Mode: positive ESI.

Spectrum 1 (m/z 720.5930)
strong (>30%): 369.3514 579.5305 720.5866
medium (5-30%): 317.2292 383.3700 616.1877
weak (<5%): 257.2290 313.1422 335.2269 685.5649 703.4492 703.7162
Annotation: [M+NH4]+ of C47H74O4; best candidate, uncertain: CCCCCC(O)C=CC1C(=O)C=CC1CC=CCCCC(=O)OC1CCC2(C)C(=CCC3C2CCC2(C)C(C(C)CCCC(C)C)CCC32)C1. A better scan would help confirm this. RT = 561 s.
Candidates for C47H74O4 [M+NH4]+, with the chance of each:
  CCCCCC(O)C=CC1C(=O)C=CC1CC=CCCCC(=O)OC1CCC2(C)C(=CCC3C2CCC2(C)C(C(C)CCCC(C)C)CCC32)C1: 0.57
  something else: 0.43

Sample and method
Source: Mus musculus
Strain: C57BL/6
Material: plasma
Treatment: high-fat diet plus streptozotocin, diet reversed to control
Time: 24 weeks of age
Project: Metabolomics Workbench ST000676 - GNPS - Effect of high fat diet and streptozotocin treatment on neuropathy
